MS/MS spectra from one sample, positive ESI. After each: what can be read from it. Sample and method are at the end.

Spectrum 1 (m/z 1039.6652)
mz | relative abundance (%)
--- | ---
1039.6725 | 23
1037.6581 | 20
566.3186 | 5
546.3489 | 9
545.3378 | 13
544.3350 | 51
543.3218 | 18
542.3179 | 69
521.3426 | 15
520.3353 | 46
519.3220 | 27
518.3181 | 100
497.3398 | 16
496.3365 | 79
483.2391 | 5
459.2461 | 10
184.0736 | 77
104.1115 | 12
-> The ion is C52H101N2O14P2+. This ion alone may not settle the call. RT = 390 s

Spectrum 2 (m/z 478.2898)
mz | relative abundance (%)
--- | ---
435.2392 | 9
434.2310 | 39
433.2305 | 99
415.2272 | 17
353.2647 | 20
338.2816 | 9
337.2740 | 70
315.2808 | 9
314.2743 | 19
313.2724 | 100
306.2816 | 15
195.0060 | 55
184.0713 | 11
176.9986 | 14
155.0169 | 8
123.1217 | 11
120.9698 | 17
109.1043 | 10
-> The ion is C23H45NO7P+. A better scan would help confirm this. RT = 391 s

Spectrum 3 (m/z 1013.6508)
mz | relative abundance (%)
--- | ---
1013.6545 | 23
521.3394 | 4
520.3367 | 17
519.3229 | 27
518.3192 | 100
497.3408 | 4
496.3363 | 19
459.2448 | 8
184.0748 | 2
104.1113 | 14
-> The ion is C48H100N2NaO14P2+. RT = 394 s

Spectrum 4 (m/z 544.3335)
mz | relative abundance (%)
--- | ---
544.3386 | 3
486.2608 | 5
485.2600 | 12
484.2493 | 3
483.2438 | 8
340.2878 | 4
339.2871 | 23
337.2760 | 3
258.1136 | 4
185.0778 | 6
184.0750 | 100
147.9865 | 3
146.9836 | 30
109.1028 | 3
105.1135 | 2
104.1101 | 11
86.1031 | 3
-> The ion is C26H52NNaO7P+. Class: Glycerophospholipids. A better scan would help confirm this. (p = 0.97). RT = 401 s.
Peak formulas, by exact mass: 184.0750: C5H15NO4P+; 339.2871: C19H40NaO3+; 544.3386: C26H52NNaO7P+ (precursor)

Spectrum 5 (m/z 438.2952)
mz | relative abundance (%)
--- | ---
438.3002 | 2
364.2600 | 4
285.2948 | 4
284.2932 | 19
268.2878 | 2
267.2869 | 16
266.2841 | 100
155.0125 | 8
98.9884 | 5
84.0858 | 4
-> The ion is C21H45NO6P+. A better scan would help confirm this. (p = 0.95). RT = 402 s.
Peak formulas, by exact mass: 266.2841: C18H36N+ loss of C3H9O6P; 438.3002: C21H45NO6P+ (precursor)

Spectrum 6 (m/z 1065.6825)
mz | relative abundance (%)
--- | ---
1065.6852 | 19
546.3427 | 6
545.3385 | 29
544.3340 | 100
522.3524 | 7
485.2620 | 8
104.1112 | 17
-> The ion is C52H104N2NaO14P2+. Some main peaks are unassigned, so the spectrum may be mixed. RT = 406 s

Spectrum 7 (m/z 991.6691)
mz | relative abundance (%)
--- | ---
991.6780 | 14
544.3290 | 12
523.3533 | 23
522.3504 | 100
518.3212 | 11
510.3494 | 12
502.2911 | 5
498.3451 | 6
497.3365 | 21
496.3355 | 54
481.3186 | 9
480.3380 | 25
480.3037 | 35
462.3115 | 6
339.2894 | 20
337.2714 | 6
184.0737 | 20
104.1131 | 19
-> Ion formula probably C48H101N2O14P2+. A better scan would help confirm this. (p = 0.88). RT = 406 s.
Peak formulas, by exact mass: 184.0737: C5H15NO4P+; 337.2714: C16H37N2O5+; 339.2894: C21H39O3+; 462.3115: C20H50NO6P2+; 480.3380: C24H52NO4P2+; 991.6780: C48H101N2O14P2+ (precursor)

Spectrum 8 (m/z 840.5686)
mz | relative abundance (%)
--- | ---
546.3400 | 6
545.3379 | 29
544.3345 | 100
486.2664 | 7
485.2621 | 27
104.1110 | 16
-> Ion formula probably C44H84NNaO10P+. This ion alone may not settle the call. RT = 407 s

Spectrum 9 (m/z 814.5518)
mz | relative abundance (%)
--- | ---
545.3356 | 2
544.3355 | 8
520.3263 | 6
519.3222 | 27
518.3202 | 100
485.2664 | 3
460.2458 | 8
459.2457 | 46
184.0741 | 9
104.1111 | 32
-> Ion formula probably C44H81NO10P+. A better scan would help confirm this. RT = 407 s

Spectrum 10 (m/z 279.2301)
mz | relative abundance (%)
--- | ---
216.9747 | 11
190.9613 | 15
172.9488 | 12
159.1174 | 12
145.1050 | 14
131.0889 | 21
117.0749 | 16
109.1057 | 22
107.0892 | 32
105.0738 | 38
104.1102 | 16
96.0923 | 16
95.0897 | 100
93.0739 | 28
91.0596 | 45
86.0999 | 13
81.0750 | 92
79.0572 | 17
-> The ion is C18H31O2+. A better scan would help confirm this. Some main peaks are unassigned, so the spectrum may be mixed. RT = 408 s

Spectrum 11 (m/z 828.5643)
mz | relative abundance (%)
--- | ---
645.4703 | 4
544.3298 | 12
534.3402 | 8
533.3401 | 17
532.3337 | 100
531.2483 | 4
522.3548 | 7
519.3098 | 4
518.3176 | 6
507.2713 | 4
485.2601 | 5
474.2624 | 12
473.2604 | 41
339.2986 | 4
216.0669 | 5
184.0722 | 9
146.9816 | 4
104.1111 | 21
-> Ion formula probably C43H84NNaO10P+. This ion alone may not settle the call. RT = 409 s

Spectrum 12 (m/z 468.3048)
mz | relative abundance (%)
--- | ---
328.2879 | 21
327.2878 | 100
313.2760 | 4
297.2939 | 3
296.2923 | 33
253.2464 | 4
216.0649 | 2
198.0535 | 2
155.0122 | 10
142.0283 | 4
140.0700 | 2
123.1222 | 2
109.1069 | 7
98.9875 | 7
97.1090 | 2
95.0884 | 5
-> The ion is C22H47NO7P+. A better scan would help confirm this. RT = 410 s

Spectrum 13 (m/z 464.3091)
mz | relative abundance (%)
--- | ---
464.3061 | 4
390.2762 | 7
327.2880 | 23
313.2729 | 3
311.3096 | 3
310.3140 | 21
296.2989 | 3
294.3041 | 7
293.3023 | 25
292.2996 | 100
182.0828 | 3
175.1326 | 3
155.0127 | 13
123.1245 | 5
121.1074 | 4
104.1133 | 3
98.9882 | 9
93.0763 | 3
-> The ion is C23H47NO6P+. A better scan would help confirm this. RT = 410 s

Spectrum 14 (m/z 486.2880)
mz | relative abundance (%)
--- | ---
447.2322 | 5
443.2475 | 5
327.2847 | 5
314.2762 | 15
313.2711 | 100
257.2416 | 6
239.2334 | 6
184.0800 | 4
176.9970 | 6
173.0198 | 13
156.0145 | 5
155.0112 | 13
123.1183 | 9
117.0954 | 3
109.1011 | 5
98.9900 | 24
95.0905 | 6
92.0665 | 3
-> The ion is C22H46O9P+. The selected precursor is its M+1 isotope peak. RT = 411 s

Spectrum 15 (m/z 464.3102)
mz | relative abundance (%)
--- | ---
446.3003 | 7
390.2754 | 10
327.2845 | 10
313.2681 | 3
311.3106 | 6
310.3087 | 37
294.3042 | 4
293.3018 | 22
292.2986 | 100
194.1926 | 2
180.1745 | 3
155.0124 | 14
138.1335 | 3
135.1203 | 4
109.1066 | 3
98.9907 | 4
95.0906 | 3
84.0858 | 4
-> The ion is C23H47NO6P+. A better scan would help confirm this. RT = 411 s

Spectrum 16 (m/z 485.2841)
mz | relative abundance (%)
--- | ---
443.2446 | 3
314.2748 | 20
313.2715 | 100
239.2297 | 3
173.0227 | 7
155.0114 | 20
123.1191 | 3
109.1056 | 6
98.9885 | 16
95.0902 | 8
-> The ion is C22H46O9P+. A better scan would help confirm this. RT = 414 s

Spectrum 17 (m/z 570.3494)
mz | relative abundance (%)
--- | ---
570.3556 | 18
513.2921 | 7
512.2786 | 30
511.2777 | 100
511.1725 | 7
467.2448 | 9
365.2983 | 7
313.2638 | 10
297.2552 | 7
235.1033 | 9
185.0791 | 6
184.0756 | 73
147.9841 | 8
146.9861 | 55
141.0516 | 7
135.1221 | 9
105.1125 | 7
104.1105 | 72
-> The ion is C28H54NNaO7P+. RT = 417 s

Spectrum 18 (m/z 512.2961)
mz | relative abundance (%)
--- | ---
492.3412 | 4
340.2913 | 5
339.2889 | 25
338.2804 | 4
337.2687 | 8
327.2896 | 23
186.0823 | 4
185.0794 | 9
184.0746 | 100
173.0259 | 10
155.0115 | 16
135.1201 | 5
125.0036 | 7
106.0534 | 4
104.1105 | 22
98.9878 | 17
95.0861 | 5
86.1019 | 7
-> Ion C23H47NO9P+, likely [M+H]+ of C23H46NO9P; structure open. Class: Glycerophospholipids. (p = 0.70). RT = 422 s.
Peak formulas, by exact mass: 95.0861: C7H11+; 155.0115: C3H8O5P+; 184.0746: C5H15NO4P+; 327.2896: C20H39O3+ loss of C3H8NO6P

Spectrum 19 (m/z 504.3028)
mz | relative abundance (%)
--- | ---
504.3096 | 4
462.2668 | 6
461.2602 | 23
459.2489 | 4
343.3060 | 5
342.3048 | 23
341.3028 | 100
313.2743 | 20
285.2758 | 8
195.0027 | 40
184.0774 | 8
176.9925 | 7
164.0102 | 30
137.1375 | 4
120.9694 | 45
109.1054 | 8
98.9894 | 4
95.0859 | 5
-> The ion is C23H48NNaO7P+. RT = 423 s

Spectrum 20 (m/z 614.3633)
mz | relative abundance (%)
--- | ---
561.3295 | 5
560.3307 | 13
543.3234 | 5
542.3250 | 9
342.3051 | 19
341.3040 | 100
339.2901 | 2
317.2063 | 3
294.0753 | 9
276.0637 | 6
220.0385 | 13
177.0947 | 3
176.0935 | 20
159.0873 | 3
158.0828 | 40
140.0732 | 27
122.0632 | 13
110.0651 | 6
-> Ion formula probably C28H57NO11P+. This ion alone may not settle the call. RT = 423 s

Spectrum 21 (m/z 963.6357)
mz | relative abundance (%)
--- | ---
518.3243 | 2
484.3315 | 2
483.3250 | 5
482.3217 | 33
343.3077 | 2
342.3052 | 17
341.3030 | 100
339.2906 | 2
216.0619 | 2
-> Ion formula probably C46H97N2O14P2+. RT = 423 s

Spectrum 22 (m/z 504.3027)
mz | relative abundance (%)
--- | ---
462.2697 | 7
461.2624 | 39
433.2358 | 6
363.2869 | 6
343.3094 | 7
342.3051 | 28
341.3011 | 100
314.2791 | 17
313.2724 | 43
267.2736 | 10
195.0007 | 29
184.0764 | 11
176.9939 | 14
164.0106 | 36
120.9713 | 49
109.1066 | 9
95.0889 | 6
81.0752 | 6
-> The ion is C23H48NNaO7P+. RT = 424 s

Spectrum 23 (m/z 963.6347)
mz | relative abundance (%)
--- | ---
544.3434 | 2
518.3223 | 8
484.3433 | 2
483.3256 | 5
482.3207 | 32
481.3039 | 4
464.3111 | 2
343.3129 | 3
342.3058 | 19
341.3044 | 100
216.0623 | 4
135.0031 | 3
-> Ion formula probably C46H97N2O14P2+. RT = 424 s

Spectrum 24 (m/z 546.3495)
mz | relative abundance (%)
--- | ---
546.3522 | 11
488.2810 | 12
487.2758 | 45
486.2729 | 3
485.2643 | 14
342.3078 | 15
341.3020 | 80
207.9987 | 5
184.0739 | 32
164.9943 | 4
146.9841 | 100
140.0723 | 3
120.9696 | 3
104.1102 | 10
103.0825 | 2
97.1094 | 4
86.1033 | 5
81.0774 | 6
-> The ion is C26H54NNaO7P+. A better scan would help confirm this. RT = 425 s

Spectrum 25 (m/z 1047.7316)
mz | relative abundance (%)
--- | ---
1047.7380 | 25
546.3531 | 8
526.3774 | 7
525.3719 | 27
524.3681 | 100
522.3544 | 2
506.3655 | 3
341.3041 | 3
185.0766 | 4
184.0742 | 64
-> Ion formula probably C52H109N2O14P2+. Some main peaks are unassigned, so the spectrum may be mixed. RT = 427 s

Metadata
Sample origin: Mus musculus
Acquired on: maXis 4G
Sample: extract: methanol-water (7:3); treatment: taurocholic acid gavage; material: duodenum
Project: Bile acids gavage experiment
Repository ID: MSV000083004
